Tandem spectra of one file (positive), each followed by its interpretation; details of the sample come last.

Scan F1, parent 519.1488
69.0341 91 C4H5O+
85.0289 281 C4H5O2+
127.0386 100 C6H7O3+
131.0486 121 C9H7O+
133.0645 85 C9H9O+
149.0596 159 C9H9O2+
161.0595 259 C10H9O2+
163.0384 135 C9H7O3+
163.0754 138 C10H11O2+
177.0544 888 C10H9O3+
179.0330 128
307.0594 265 C18H11O5+
339.0860 562 C19H15O6+
357.0961 999 C19H17O7+
ID: Ion C25H27O12+, likely [M+H]+ of C25H26O12; structure open. Likely class: Coumarinolignans. Retention time: 4.4 min.

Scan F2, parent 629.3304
85.0289 798 C4H5O2+
95.0858 150 C7H11+
97.0287 232 C5H5O2+
115.0391 392 C5H7O3+
171.0286 150 C7H7O5+
201.0389 707 C8H9O6+
219.0495 978 C8H11O7+
319.2423 91 C24H31+
357.2572 100
375.2678 405
393.2783 999
411.2896 325 C27H39O3+
611.3235 103
629.3307 407 precursor
ID: Ion formula probably C33H50NaO10+. This ion alone may not settle the call. Retention time: 5.3 min.

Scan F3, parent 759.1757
97.0287 102 C5H5O2+
115.0391 143 C5H7O3+
123.0436 21
163.0387 999 C9H7O3+
213.0545 50 C13H9O3+
217.0492 297 C12H9O4+
231.0648 53 C13H11O4+
241.0490 63 C14H9O4+
259.0597 53 C14H11O5+
277.0702 954 C14H13O6+
295.0808 539 C14H15O7+
303.0495 625 C15H11O7+
ID: [M+H]+ of C35H34O19; a weak lead is O=C(C=Cc1ccc(O)c(O)c1)OC1C(OCC2OC(Oc3c(-c4ccc(O)c(O)c4)oc4cc(O)cc(O)c4c3=O)C(O)C(O)C2O)OCC(O)C1O or something close to it. Retention time: 4.5 min.

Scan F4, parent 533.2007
107.0493 45 C7H7O+
161.0595 124 C10H9O2+
167.0700 999 C9H11O3+
175.0752 267 C11H11O2+
187.0751 262 C12H11O2+
189.0905 32
191.0700 131 C11H11O3+
199.0750 89 C13H11O2+
281.1164 96 C18H17O3+
289.0851 49 C19H13O3+
309.1114 153 C19H17O4+
321.1117 146 C20H17O4+
341.1377 296 C20H21O5+
353.1377 140 C21H21O5+
ID: [M+H-H2O]+ of C27H34O12; a weak lead is COc1cc(C2Oc3c(OC)cc(C=CCO)cc3C2COC2OC(CO)C(O)C(O)C2O)cc(OC)c1O or something close to it. Likely class: 2-arylbenzofuran flavonoids. Retention time: 4.4 min.

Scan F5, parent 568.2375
161.0593 49 C10H9O2+
167.0700 999 C9H11O3+
175.0751 221 C11H11O2+
179.0700 137 C10H11O3+
187.0751 114 C12H11O2+
191.0699 128 C11H11O3+
199.0748 41 C13H11O2+
205.0855 62 C12H13O3+
309.1110 87 C19H17O4+
321.1114 47
341.1378 232 C20H21O5+
353.1380 102
359.1481 124 C20H23O6+
371.1482 128 C21H23O6+
ID: [M+NH4]+ of C27H34O12; a weak lead is Scorzonoside, COc1cc(C2Oc3c(OC)cc(C=CCO)cc3C2CO)cc(OC)c1OC1OC(CO)C(O)C(O)C1O or something close to it. Retention time: 4.4 min.
Candidates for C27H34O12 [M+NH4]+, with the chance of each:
  Scorzonoside, COc1cc(C2Oc3c(OC)cc(C=CCO)cc3C2CO)cc(OC)c1OC1OC(CO)C(O)C(O)C1O: 13%
  COc1cc(C2Oc3c(OC)cc(C=CCO)cc3C2COC2OC(CO)C(O)C(O)C2O)cc(OC)c1O: 4%
  other: 83%

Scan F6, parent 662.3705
85.0289 111 C4H5O2+
95.0859 88 C7H11+
109.1014 92 C8H13+
121.1013 80
145.0494 93 C6H9O4+
145.1009 90 C11H13+
159.1167 119 C12H15+
199.1478 96 C15H19+
211.1478 112 C16H19+
227.1789 82 C17H23+
257.2260 114 C19H29+
267.2102 630 C20H27+
285.2208 999 C20H29O+
303.2314 259 C20H31O2+
ID: Ion C32H56NO13+, likely [M+NH4]+ of C32H52O13; structure open. Retention time: 4.9 min.

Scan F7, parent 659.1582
111.0442 80 C6H7O2+
121.0285 87 C7H5O2+
137.0596 732 C8H9O2+
139.0388 342 C7H7O3+
157.0492 116 C7H9O4+
161.0596 197 C10H9O2+
175.0752 326 C11H11O2+
187.0754 85 C12H11O2+
251.1066 85 C17H15O2+
279.1014 209 C18H15O3+
291.1013 159 C19H15O3+
311.1273 774
323.1273 418
659.1570 999 precursor
ID: Ion C29H32NaO16+, likely [M+Na]+ of C29H32O16; structure open. Likely class: Flavonoids. This scan alone may not settle the call. Retention time: 4.3 min.
Candidates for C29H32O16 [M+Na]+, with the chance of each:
  CC(=O)OCC1OC(Oc2cc3oc(-c4ccc(O)cc4)cc(=O)c3c(O)c2C2OC(CO)C(O)C(O)C2O)C(O)C(O)C1O (in silico): 5%
  CC(=O)OCC1OC(OC2C(c3c(O)cc4oc(-c5ccc(O)cc5)cc(=O)c4c3O)OC(CO)C(O)C2O)C(O)C(O)C1O (in silico): 3%
  CC(=O)OCC1OC(OC2C(c3c(O)cc(O)c4c(=O)cc(-c5ccc(O)cc5)oc34)OC(CO)C(O)C2O)C(O)C(O)C1O: 3%
  other: 89%

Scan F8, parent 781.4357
73.0290 293 C3H5O2+
95.0858 103 C7H11+
115.0392 120 C5H7O3+
253.1951 283 C19H25+
271.2051 100 C19H27O+
361.2511 124 C26H33O+
379.2626 999 C26H35O2+
393.2777 244 C27H37O2+
397.2734 444 C26H37O3+
411.2890 110 C27H39O3+
529.3158 480 C31H45O7+
543.3300 106 C32H47O7+
601.3754 121 C35H53O8+
619.3845 238 C35H55O9+
ID: Ion formula probably C41H65O14+. Retention time: 5.4 min.

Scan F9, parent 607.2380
161.0596 244 C10H9O2+
167.0701 999 C9H11O3+
175.0755 641 C11H11O2+
187.0753 325 C12H11O2+
191.0697 186 C11H11O3+
193.0862 217 C11H13O3+
309.1118 316 C19H17O4+
321.1124 303 C20H17O4+
326.1143 325 C19H18O5+•
338.1129 210
340.1309 367 C20H20O5+•
341.1378 844 C20H21O5+
352.1301 307 C21H20O5+•
353.1379 414 C21H21O5+
ID: [M+H]+ of C30H38O13; a weak lead is Woorenoside II, COc1cc(C2Oc3c(OC)cc(C=CCOC4OC(CO)C(O)C(O)C4O)cc3C2COC(C)=O)cc(OC)c1OC or something close to it. Retention time: 4.5 min.

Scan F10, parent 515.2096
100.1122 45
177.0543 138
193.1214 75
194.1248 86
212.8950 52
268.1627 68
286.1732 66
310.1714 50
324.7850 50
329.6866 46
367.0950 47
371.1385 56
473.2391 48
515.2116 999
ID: Composition C22H36NaO12+; not identified further. This scan alone may not settle the call. Retention time: 4.6 min.

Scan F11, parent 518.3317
109.1014 96 C8H13+
119.0855 126 C9H11+
145.1011 235 C11H13+
159.1166 450 C12H15+
163.1115 145 C11H15O+
177.1273 143 C12H17O+
195.1375 145 C12H19O2+
199.1479 107 C15H19+
217.1581 133 C15H21O+
267.2103 354 C20H27+
273.2209 158 C19H29O+
285.2209 999
303.2313 895
321.2419 251 C20H33O3+
ID: Ion C26H48NO9+, likely [M+NH4]+ of C26H44O9; structure open. Likely class: Prenol lipids. Retention time: 5.0 min.

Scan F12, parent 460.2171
111.0806 77 C7H11O+
127.0395 70 C6H7O3+
137.0959 68 C9H13O+
153.0547 127 C8H9O3+
163.0381 80
165.0909 205 C10H13O2+
177.0544 999 C10H9O3+
245.1166 91 C15H17O3+
263.1279 298 C15H19O4+
263.7823 59
281.1379 105 C15H21O5+
414.1893 88
419.1489 186
448.8228 54
ID: Ion C21H34NO10+, likely [M+NH4]+ of C21H30O10; structure open. This scan alone may not settle the call. Retention time: 4.6 min.
Candidates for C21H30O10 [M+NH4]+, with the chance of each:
  CC1OC(OCC2OC(OCC=Cc3ccccc3)C(O)C(O)C2O)C(O)C(O)C1O: 27%
  other: 73%

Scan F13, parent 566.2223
76.8729 42
89.0604 50 C4H9O2+
98.9127 48
133.0862 48 C6H13O3+
133.9446 53
137.0599 83 C8H9O2+
140.0679 103
148.0689 53
177.0543 999 C10H9O3+
178.0867 55 C10H12NO2+
196.0969 132 C10H14NO3+
210.1117 216 C11H16NO3+
301.9692 46
321.0944 68
ID: Ion formula probably C27H36NO12+. Retention time: 4.2 min.

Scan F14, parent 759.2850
153.0545 513 C8H9O3+
163.0392 121 C9H7O3+
167.0703 170 C9H11O3+
177.0548 61 C10H9O3+
187.0750 77 C12H11O2+
209.0806 89 C11H13O4+
216.0769 63
229.0857 85 C14H13O3+
279.1011 54 C18H15O3+
307.0962 381 C19H15O4+
319.0949 52
339.1221 999 C20H19O5+
341.1382 97 C20H21O5+
351.1221 184 C21H19O5+
ID: Ion formula probably C38H47O16+. Retention time: 4.7 min.

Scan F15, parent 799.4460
69.0341 98 C4H5O+
73.0289 202 C3H5O2+
85.0288 188 C4H5O2+
97.0288 224 C5H5O2+
115.0393 304 C5H7O3+
127.0392 115 C6H7O3+
145.0497 138 C6H9O4+
187.1480 94 C14H19+
379.2628 543 C26H35O2+
397.2733 999 C26H37O3+
415.2841 285 C26H39O4+
433.3097 94 C30H41O2+
451.3206 233 C30H43O3+
469.3302 103 C30H45O4+
ID: Ion formula probably C41H67O15+. Retention time: 5.4 min.

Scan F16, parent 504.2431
137.0586 72
163.0392 166 C9H7O3+
177.0542 88 C10H9O3+
216.1012 74 C13H14NO2+
247.0976 98 C14H15O4+
279.1223 999 C15H19O5+
307.2254 110
324.1257 117
352.8317 82
414.2733 82
450.3110 86
468.3169 136
ID: Ion C23H38NO11+, likely [M+NH4]+ of C23H34O11; structure open. This scan alone may not settle the call. Retention time: 4.9 min.

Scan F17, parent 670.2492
137.0595 454 C8H9O2+
154.0861 226 C8H12NO2+
163.0381 85
201.0541 278 C12H9O3+
246.9020 58
294.1204 59
305.0792 290
325.1068 371 C19H17O5+
334.1025 81
337.1060 999 C20H17O5+
355.1169 199 C20H19O6+
379.8546 70
385.4170 64
603.0930 61
ID: Ion C34H40NO13+, likely [M+H]+ of C34H39NO13; structure open. Likely class: 2-arylbenzofuran flavonoids. Retention time: 4.6 min.

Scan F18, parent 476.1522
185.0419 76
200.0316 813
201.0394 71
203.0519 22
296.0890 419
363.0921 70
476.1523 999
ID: Mass differences fit C6H12O6 to 296.0890. Candidate ion formulas, none certain: C21H27NNaO10+ 0.63. If right, neutral C21H27NO10, [M+Na]+. Under C21H27NNaO10+: fragment formulas: 296.0890 C15H15NNaO4+, 201.0394 C8H9O6+, 200.0316 C9H7NNaO3+, 185.0419 C6H10NaO5+. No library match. Retention time: 4.8 min.

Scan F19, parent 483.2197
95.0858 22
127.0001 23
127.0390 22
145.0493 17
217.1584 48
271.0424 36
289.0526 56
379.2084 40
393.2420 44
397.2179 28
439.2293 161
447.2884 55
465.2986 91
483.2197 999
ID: Mass differences fit CO2 to 439.2293. By mass alone: 127.0390 C6H7O3+, 95.0858 C7H11+. No confident formula. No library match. Retention time: 5.0 min.

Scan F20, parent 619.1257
87.9958 22
163.0389 204 C9H7O3+
185.0415 26
295.0417 134 C11H12NaO8+
299.9384 21
317.0840 685 C11H18NaO9+
409.1252 51 C21H22NaO7+
434.3382 21
439.1367 111 C22H24NaO8+
457.0750 64 C20H18NaO11+
457.1467 285 C22H26NaO9+
571.1754 25
601.1887 100
619.1243 999 precursor
ID: Ion formula probably C26H28NaO16+. This scan alone may not settle the call. Retention time: 4.2 min.

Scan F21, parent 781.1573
185.0419 40
335.0729 133 C14H16NaO8+
461.1056 28
479.1154 999
487.0853 39
747.7195 23
781.1572 901 precursor
ID: Ion C35H34NaO19+, likely [M+Na]+ of C35H34O19; structure open. Retention time: 4.5 min.
Candidates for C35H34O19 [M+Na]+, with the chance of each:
  O=C(C=Cc1ccc(O)c(O)c1)OC1C(OCC2OC(Oc3c(-c4ccc(O)c(O)c4)oc4cc(O)cc(O)c4c3=O)C(O)C(O)C2O)OCC(O)C1O: 13%
  other: 87%

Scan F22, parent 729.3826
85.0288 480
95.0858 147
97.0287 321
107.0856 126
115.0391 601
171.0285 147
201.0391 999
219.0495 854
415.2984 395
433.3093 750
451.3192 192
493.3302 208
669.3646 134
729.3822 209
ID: Mass differences fit C2H4O2 to 669.3646. By mass alone: 115.0391 C5H7O3+, 107.0856 C8H11+, 97.0287 C5H5O2+, 95.0858 C7H11+, 85.0288 C4H5O2+. Candidate ion formulas, none certain: C40H57O12+ 0.35; C33H62O15P+ 0.29. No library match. Retention time: 5.3 min.

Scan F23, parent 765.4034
85.0288 475 C4H5O2+
95.0858 198 C7H11+
97.0287 550 C5H5O2+
107.0859 170 C8H11+
115.0391 825 C5H7O3+
201.0391 999 C8H9O6+
219.0496 503 C8H11O7+
239.1789 150 C18H23+
361.2514 169 C26H33O+
379.2626 367 C26H35O2+
397.2721 281 C26H37O3+
433.3091 347 C30H41O2+
451.3190 349 C30H43O3+
469.3306 147 C30H45O4+
ID: [M+H]+ of C40H60O14; a weak lead is CC(=O)OC(C1CC(C)C2C(O)(O1)C(O)C1(C)C3=CCC4C(C)(C)C(OC5OCC(O)C(O)C5OC(=O)CC(=O)O)CCC45CC35CCC21C)C(C)(C)O or something close to it. Likely class: Steroids and steroid derivatives. Retention time: 5.3 min.
Candidates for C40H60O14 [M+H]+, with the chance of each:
  CC(=O)OC(C1CC(C)C2C(O)(O1)C(O)C1(C)C3=CCC4C(C)(C)C(OC5OCC(O)C(O)C5OC(=O)CC(=O)O)CCC45CC35CCC21C)C(C)(C)O: 12%
  other: 88%

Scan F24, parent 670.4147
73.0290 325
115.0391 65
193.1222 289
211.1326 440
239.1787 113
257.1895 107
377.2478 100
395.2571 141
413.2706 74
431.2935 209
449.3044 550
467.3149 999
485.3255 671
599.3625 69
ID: Ion C35H60NO11+, likely [M+NH4]+ of C35H56O11; structure open. Much of the strong signal is not assigned to this ion. Retention time: 5.3 min.

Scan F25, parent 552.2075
85.0288 59 C4H5O2+
137.0596 999 C8H9O2+
207.0647 96 C11H11O4+
219.0650 63 C12H11O4+
231.0645 77 C13H11O4+
265.0825 62
293.0804 106 C18H13O4+
297.1117 77 C18H17O4+
307.0964 159
309.1111 73 C19H17O4+
325.1063 786 C19H17O5+
337.1062 144
343.1175 650 C19H19O6+
355.1172 235 C20H19O6+
ID: [M+NH4]+ of C26H30O12; a weak lead is Aegineoside, COc1cc(C2Oc3c(OC)cc(C=CC(=O)O)cc3C2CO)ccc1OC1OC(CO)C(O)C(O)C1O or something close to it. Likely class: 2-arylbenzofuran flavonoids. Retention time: 4.5 min.

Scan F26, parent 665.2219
137.0596 259 C8H9O2+
161.0594 65 C10H9O2+
163.0387 999 C9H7O3+
175.0752 121 C11H11O2+
181.0493 31
187.0753 27
199.0752 29
251.1063 28
279.1012 49 C18H15O3+
291.1009 72 C19H15O3+
307.0810 71 C15H15O7+
311.1274 132 C19H19O4+
323.1273 88 C20H19O4+
ID: Ion formula probably C35H37O13+. Retention time: 5.1 min.

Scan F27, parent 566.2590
97.0651 302 C6H9O+
99.0444 218 C5H7O2+
122.0601 284
125.0597 535 C7H9O2+
137.0595 882 C8H9O2+
143.0699 398 C7H11O3+
154.0860 999 C8H12NO2+
173.0959 422 C12H13O+
187.1116 424 C13H15O+
191.1057 218
205.1217 614 C13H17O2+
215.1064 649 C14H15O2+
233.1165 510 C14H17O3+
566.2601 561 precursor
ID: Ion formula probably C28H40NO11+. Retention time: 4.5 min.

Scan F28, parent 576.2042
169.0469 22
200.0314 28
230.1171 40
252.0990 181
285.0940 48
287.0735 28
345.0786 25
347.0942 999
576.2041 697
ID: Mass differences fit C12H20O10 to 252.0990. Candidate ion formulas, none certain: C26H35NNaO12+ 0.40. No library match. Retention time: 5.3 min.

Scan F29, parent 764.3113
111.0440 30
153.0544 999 C8H9O3+
167.0701 64 C9H11O3+
216.0779 60
247.0955 102 C14H15O4+
297.1116 34
307.0960 169 C19H15O4+
325.1065 726 C19H17O5+
339.1221 470 C20H19O5+
341.1385 53 C20H21O5+
351.1234 67 C21H19O5+
357.1326 919 C20H21O6+
369.1323 113 C21H21O6+
387.1427 75 C21H23O7+
ID: [M+NH4]+ of C37H46O16; a weak lead is COc1cc(C(O)C(CO)Oc2c(OC)cc(C3Oc4c(OC)cc(C=CCO)cc4C3COC3OC(CO)C(O)C(O)C3O)cc2OC)ccc1O or something close to it. Likely class: 2-arylbenzofuran flavonoids. Retention time: 4.7 min.
Candidates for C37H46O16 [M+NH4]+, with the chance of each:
  COc1cc(C(O)C(CO)Oc2c(OC)cc(C3Oc4c(OC)cc(C=CCO)cc4C3COC3OC(CO)C(O)C(O)C3O)cc2OC)ccc1O: 13%
  COc1cc(C(O)C(CO)Oc2c(OC)cc(C3Oc4c(OC)cc(C=CCO)cc4C3CO)cc2OC)ccc1OC1OC(CO)C(O)C(O)C1O (in silico): 3%
  other: 84%

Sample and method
Source: Actaea racemosa
Mass spectrometer: Orbitrap Fusion
Run details: setting: botanical garden, adult live plants; material: stem
Study: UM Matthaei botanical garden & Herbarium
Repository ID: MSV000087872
